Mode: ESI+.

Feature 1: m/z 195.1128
strong (above 30% of base peak): [195.1129 [C10H15N2O2+ precursor]]
medium (10-30%): [177.1022 [C10H13N2O+ (loss of H2O)]]
weak (below 10%): [149.1073 [C9H13N2+ (loss of CH2O2)]]
Assignment: Likely formula C10H14N2O2 ([M+H]+, ion C10H15N2O2+).
Chance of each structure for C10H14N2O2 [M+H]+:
  Cc1nc(C)c(CCC(=O)O)nc1C (in silico) 0.14
  not listed 0.86

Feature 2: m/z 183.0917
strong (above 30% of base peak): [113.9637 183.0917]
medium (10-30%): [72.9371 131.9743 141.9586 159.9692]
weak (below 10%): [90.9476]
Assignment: Likely inorganic or metal-containing ion.

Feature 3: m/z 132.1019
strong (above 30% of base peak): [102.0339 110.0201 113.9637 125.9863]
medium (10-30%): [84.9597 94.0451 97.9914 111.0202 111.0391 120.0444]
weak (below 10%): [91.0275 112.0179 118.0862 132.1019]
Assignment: Best ion formula, uncertain: C6H14NO2+. Much of the strong signal is not assigned to this ion.

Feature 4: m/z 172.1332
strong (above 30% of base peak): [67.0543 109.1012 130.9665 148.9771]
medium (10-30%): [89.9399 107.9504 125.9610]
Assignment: Likely formula C9H14O2 ([M+NH4]+, ion C9H18NO2+). Much of the strong signal is not assigned to this ion.

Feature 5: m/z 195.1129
strong (above 30% of base peak): [195.1129 [C10H15N2O2+ precursor]]
medium (10-30%): [177.1022 [C10H13N2O+ (loss of H2O)]]
weak (below 10%): [149.1074 [C9H13N2+ (loss of CH2O2)]]
Assignment: Likely formula C10H14N2O2 ([M+H]+, ion C10H15N2O2+).
Chance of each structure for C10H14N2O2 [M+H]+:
  Cc1nc(C)c(CCC(=O)O)nc1C (in silico) 0.14
  not listed 0.86

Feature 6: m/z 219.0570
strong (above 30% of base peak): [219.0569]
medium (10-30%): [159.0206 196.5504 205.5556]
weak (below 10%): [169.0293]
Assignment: Best ion formula, uncertain: C12H12O2P+. A better scan would help confirm this.

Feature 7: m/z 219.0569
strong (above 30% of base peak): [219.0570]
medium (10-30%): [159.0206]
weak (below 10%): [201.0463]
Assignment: Best ion formula, uncertain: C12H12O2P+.

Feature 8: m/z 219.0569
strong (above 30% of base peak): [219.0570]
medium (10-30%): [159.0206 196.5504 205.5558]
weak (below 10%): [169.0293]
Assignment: Best ion formula, uncertain: C12H12O2P+. A better scan would help confirm this.

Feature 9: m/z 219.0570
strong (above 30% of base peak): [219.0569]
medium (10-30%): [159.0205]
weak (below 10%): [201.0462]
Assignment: Best ion formula, uncertain: C12H12O2P+.

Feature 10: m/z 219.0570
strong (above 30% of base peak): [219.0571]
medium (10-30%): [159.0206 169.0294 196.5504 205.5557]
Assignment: Best ion formula, uncertain: C12H12O2P+. A better scan would help confirm this.

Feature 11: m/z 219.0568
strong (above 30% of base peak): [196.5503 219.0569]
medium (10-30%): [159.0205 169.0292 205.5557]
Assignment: Best ion formula, uncertain: C12H12O2P+. A better scan would help confirm this.

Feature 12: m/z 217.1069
strong (above 30% of base peak): [111.0440 [C6H7O2+ (loss of C4H10O3)] 155.0702 [C8H11O3+ (loss of C2H6O2)] 173.0808 [C8H13O4+ (loss of C2H4O)] 217.1068 [C10H17O5+ precursor]]
medium (10-30%): [129.0546 [C6H9O3+ (loss of C4H8O2)]]
Assignment: Best ion formula, uncertain: C10H17O5+. The call may need more than this one scan.
Chance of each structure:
  bis(2-hydroxyethyl) hexanedioate, O=C(CCCCC(=O)OCCO)OCCO as [M+H-H2O]+ 0.09
  Lactone G (AA-DEG), O=C1CCCCC(=O)OCCOCCO1 as [M+H]+ 0.09
  6-[2-(2-hydroxyethoxy)ethoxy]-6-oxohexanoic acid, O=C(O)CCCCC(=O)OCCOCCO as [M+H-H2O]+ 0.06
  not listed 0.76

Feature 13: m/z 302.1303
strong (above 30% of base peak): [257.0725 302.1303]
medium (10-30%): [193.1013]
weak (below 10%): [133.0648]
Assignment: Mass differences fit C2H7N to 257.0725. Candidate ion formulas, none certain: C17H21NO2P+, score 0.68; C18H21ClNO+, score 0.28. The first would be C17H20NO2P as [M+H]+.

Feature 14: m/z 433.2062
strong (above 30% of base peak): [155.0703 [C8H11O3+] 433.2065 [C20H33O10+ precursor]]
medium (10-30%): [111.0440 [C6H7O2+] 173.0809 [C8H13O4+] 389.1805 [C18H29O9+ (loss of C2H4O)]]
weak (below 10%): [83.0491 [C5H7O+] 127.0754 [C7H11O2+] 217.1070 [C10H17O5+]]
Assignment: [M+H]+ of C20H32O10; best candidate, uncertain: 1,4,7,14,17,20-hexaoxacyclohexacosane-8,13,21,26-tetrone, O=C1CCCCC(=O)OCCOCCOC(=O)CCCCC(=O)OCCOCCO1. Class: Carboxylic acids and derivatives.
Chance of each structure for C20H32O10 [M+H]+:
  1,4,7,14,17,20-hexaoxacyclohexacosane-8,13,21,26-tetrone, O=C1CCCCC(=O)OCCOCCOC(=O)CCCCC(=O)OCCOCCO1 0.65
  not listed 0.35

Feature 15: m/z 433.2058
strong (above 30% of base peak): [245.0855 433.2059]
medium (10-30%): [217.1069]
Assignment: The ion is C20H33O10+. A better scan would help confirm this.

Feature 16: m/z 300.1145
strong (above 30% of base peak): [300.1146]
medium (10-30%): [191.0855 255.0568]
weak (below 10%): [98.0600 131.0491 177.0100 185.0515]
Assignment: Best ion formula, uncertain: C17H19NO2P+.

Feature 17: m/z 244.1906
strong (above 30% of base peak): [226.1802 [C13H24NO2+ (loss of H2O)]]
medium (10-30%): [180.1747 [C12H22N+ (loss of CH2O2 + H2O)]]
Assignment: Likely formula C13H25NO3 ([M+H]+, ion C13H26NO3+).

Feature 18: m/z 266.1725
strong (above 30% of base peak): [226.1802 [C13H24NO2+ (loss of HNaO)] 244.1906 266.1725 [C13H25NNaO3+ precursor]]
medium (10-30%): [227.1835]
Assignment: Likely formula C13H25NO3 ([M+Na]+, ion C13H25NNaO3+). Another ion of the same compound would help confirm this.

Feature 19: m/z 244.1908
strong (above 30% of base peak): [226.1803 [C13H24NO2+ (loss of H2O)]]
medium (10-30%): [180.1749 [C12H22N+ (loss of CH2O2 + H2O)]]
Assignment: Likely formula C13H25NO3 ([M+H]+, ion C13H26NO3+).

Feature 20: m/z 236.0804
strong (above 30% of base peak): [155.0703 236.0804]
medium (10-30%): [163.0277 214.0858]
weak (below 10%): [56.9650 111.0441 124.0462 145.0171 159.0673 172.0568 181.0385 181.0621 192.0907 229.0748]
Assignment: Low-mass fragments fit 155.0703 C8H11O3+, 111.0441 C6H7O2+.

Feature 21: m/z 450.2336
strong (above 30% of base peak): [155.0703 [C8H11O3+] 433.2066 [C20H33O10+ (loss of NH3)]]
medium (10-30%): [173.0809 [C8H13O4+] 450.2331 [C20H36NO10+ precursor]]
weak (below 10%): [111.0441 [C6H7O2+] 217.1071 [C10H17O5+]]
Assignment: Likely 1,4,7,14,17,20-hexaoxacyclohexacosane-8,13,21,26-tetrone, O=C1CCCCC(=O)OCCOCCOC(=O)CCCCC(=O)OCCOCCO1 (C20H32O10, [M+NH4]+). Class: Carboxylic acids and derivatives.
Chance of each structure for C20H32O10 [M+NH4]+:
  1,4,7,14,17,20-hexaoxacyclohexacosane-8,13,21,26-tetrone, O=C1CCCCC(=O)OCCOCCOC(=O)CCCCC(=O)OCCOCCO1 0.74
  not listed 0.26

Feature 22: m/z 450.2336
strong (above 30% of base peak): [155.0704 [C8H11O3+] 433.2068 [C20H33O10+ (loss of NH3)]]
medium (10-30%): [450.2336 [C20H36NO10+ precursor]]
Assignment: Likely 1,4,7,14,17,20-hexaoxacyclohexacosane-8,13,21,26-tetrone, O=C1CCCCC(=O)OCCOCCOC(=O)CCCCC(=O)OCCOCCO1 (C20H32O10, [M+NH4]+). Class: Carboxylic acids and derivatives.
Chance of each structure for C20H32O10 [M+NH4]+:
  1,4,7,14,17,20-hexaoxacyclohexacosane-8,13,21,26-tetrone, O=C1CCCCC(=O)OCCOCCOC(=O)CCCCC(=O)OCCOCCO1 0.73
  not listed 0.27

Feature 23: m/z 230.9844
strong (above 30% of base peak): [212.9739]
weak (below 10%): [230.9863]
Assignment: The ion is C8H9BrNO2+. What was isolated is the M+1 isotope of that ion.

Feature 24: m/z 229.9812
strong (above 30% of base peak): [211.9707 [C8H7BrNO+ (loss of H2O)]]
weak (below 10%): [183.9758 [C7H7BrN+ (loss of CH2O2)] 229.9812 [C8H9BrNO2+ precursor]]
Assignment: Likely formula C8H8BrNO2 ([M+H]+, ion C8H9BrNO2+). Class: Benzene and substituted derivatives.
Chance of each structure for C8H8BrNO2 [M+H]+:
  2-amino-3-bromo-5-methylbenzoic acid, Cc1cc(Br)c(N)c(C(=O)O)c1 0.07
  2-amino-5-bromo-3-methylbenzoic acid, Cc1cc(Br)cc(C(=O)O)c1N 0.06
  not listed 0.87

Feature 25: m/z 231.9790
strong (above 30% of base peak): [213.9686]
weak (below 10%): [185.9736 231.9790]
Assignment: Best ion formula, uncertain: C8H9BrNO2+. What was isolated is the M+2 isotope of that ion.

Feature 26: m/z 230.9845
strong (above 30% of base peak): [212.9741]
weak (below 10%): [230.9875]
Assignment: The ion is C8H9BrNO2+. What was isolated is the M+1 isotope of that ion.

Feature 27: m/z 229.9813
strong (above 30% of base peak): [211.9707 [C8H7BrNO+ (loss of H2O)]]
weak (below 10%): [183.9757 [C7H7BrN+ (loss of CH2O2)] 229.9812 [C8H9BrNO2+ precursor]]
Assignment: Likely formula C8H8BrNO2 ([M+H]+, ion C8H9BrNO2+).
Chance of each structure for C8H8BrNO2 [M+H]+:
  2-amino-3-bromo-5-methylbenzoic acid, Cc1cc(Br)c(N)c(C(=O)O)c1 0.07
  2-amino-5-bromo-3-methylbenzoic acid, Cc1cc(Br)cc(C(=O)O)c1N 0.06
  not listed 0.87

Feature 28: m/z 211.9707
strong (above 30% of base peak): [211.9706 [C8H7BrNO+ precursor]]
medium (10-30%): [183.9757 [C7H7BrN+ (loss of CO)]]
weak (below 10%): [104.0495 [C7H6N+ (loss of CHBrO)]]
Assignment: The ion is C8H7BrNO+.
Chance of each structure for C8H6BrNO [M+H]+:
  4-bromo-1,3-dihydroindol-2-one, O=C1Cc2c(Br)cccc2N1 0.04
  5-Bromooxindole, O=C1Cc2cc(Br)ccc2N1 0.04
  7-bromo-1,3-dihydroindol-2-one, O=C1Cc2cccc(Br)c2N1 0.03
  not listed 0.89

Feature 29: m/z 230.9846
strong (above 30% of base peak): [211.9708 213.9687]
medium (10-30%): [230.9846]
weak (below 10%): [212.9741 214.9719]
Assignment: Likely formula C8H8BrNO2 ([M+H]+, ion C8H9BrNO2+). What was isolated is the M+1 isotope of that ion.
